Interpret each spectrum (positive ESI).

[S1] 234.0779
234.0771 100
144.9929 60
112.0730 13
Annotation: Fragments: 144.9929 C3H6NaO3S+, 112.0730 C4H11NNaO+. Likely formula C7H17NO4S ([M+Na]+, ion C7H17NNaO4S+). Class: Organic sulfonic acids and derivatives. Estimated probability 0.99. It comes off at 15.6 min.
Ranked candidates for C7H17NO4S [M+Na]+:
- 54% C[N+](C)(CCO)CCCS(=O)(=O)[O-]
- 46% other

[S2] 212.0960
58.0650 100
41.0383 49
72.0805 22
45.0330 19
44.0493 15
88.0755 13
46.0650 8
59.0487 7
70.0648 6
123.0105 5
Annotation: Main product ions: 58.0650 C3H8N+, 41.0383 C3H5+. Likely C[N+](C)(CCO)CCCS(=O)(=O)[O-] (C7H18NO4S, [M]+). Class: Organic sulfonic acids and derivatives. Estimated probability 0.81. It comes off at 15.8 min.
Ranked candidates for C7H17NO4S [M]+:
- 81% C[N+](C)(CCO)CCCS(=O)(=O)[O-]
- 19% other

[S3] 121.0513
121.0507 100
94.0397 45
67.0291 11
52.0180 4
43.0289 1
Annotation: Fragment formulas: 94.0397 C4H4N3+, 67.0291 C3H3N2+. Likely Purine, c1ncc2nc[nH]c2n1 (C5H4N4, [M+H]+). Estimated probability 0.86. It comes off at 15.8 min.
Ranked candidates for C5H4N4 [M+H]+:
- 86% Purine, c1ncc2nc[nH]c2n1
- 14% other

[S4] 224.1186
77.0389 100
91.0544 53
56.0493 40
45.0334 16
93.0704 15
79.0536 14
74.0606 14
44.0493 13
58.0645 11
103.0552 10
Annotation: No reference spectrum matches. Formula candidates: C14H14N3+ (54% of fragment height). Fragments with one fitting formula: 91.0544 C7H7+, 77.0389 C6H5+, 56.0493 C3H6N+. Possible markers: 91.0544 (benzyl or tropylium). It comes off at 15.9 min.

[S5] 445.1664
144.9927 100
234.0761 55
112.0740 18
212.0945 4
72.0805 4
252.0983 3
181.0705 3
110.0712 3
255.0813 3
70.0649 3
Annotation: Ion formula probably C14H34N2NaO8S2+. Estimated probability 0.69. It comes off at 16.1 min.

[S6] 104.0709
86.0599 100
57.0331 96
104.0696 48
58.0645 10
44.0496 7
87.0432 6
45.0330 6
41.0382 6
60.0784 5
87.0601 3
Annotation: Assigned ions: 86.0599 C4H8NO+, 58.0645 C3H8N+, 57.0331 C3H5O+. Tentatively 3-aminoisobutanoic acid, CC(CN)C(=O)O or a related isomer (C4H9NO2, [M+H]+). Estimated probability 0.68. It comes off at 16.1 min.
Ranked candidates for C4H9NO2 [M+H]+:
- 39% 3-aminoisobutanoic acid, CC(CN)C(=O)O
- 61% other

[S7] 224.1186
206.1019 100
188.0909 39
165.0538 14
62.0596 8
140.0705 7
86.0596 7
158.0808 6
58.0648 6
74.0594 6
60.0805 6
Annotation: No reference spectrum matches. No formula scored well. Fragments with one fitting formula: 60.0805 C3H10N+, 58.0648 C3H8N+. It comes off at 16.4 min.

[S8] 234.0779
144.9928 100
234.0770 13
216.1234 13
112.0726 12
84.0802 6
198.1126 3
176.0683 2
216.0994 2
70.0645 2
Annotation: Likely formula C7H17NO4S ([M+Na]+, ion C7H17NNaO4S+). This scan alone may not settle the call. Estimated probability 0.92. It comes off at 16.6 min.
Ranked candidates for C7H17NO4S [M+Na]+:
- 48% C[N+](C)(CCO)CCCS(=O)(=O)[O-]
- 52% other

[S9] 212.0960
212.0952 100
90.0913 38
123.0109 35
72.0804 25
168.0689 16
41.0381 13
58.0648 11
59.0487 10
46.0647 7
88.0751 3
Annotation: Ion formula C7H18NO4S+; adduct and structure open. Class: Organic sulfonic acids and derivatives. Estimated probability 1.00. It comes off at 16.7 min.
Ranked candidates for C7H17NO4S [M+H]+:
- 30% C[N+](C)(CCO)CCCS(=O)(=O)[O-]
- 70% other

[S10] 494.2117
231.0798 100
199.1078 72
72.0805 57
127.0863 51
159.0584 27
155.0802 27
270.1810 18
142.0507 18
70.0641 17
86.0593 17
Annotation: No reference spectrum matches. No formula scored well. Fragments with one fitting formula: 127.0863 C6H11N2O+, 72.0805 C4H10N+. It comes off at 17.1 min.

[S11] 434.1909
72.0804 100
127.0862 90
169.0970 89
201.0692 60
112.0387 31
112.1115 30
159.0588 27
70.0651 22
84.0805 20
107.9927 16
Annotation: Assigned ions: 169.0970 C8H13N2O2+, 127.0862 C6H11N2O+, 72.0804 C4H10N+. Likely formula C17H31N5O4S2 ([M+H]+, ion C17H32N5O4S2+). Estimated probability 0.83. It comes off at 17.3 min.

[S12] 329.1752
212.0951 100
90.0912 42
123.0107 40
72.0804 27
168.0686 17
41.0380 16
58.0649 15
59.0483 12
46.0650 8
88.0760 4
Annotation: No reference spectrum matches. No formula scored well. Fragments with one fitting formula: 90.0912 C4H12NO+, 72.0804 C4H10N+, 41.0380 C3H5+. It comes off at 17.3 min.

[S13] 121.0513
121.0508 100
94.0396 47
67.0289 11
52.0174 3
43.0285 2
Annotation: Peaks explained: 94.0396 C4H4N3+, 67.0289 C3H3N2+, 52.0174 C3H2N+. Likely Purine, c1ncc2nc[nH]c2n1 (C5H4N4, [M+H]+). Estimated probability 0.86. It comes off at 17.5 min.
Ranked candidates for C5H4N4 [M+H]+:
- 86% Purine, c1ncc2nc[nH]c2n1
- 14% other

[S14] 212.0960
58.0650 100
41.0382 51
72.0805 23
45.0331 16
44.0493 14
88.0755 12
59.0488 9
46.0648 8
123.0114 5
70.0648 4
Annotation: Likely C[N+](C)(CCO)CCCS(=O)(=O)[O-] (C7H18NO4S, [M]+). Class: Organic sulfonic acids and derivatives. Estimated probability 0.81. It comes off at 17.8 min.
Ranked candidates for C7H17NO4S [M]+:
- 81% C[N+](C)(CCO)CCCS(=O)(=O)[O-]
- 19% other

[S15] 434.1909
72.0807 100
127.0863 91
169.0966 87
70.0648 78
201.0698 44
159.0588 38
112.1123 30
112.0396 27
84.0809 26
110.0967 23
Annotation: Peaks explained: 127.0863 C6H11N2O+, 72.0807 C4H10N+. Ion formula probably C17H32N5O4S2+. Estimated probability 0.64. It comes off at 17.8 min.

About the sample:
Sample origin: Mus musculus
Acquired on: Agilent 6545 series quadrupole
Treatment: naive, no treatment
Strain: C57BL/6
Mouse group: A
Material: feces
Time: day 0
Project: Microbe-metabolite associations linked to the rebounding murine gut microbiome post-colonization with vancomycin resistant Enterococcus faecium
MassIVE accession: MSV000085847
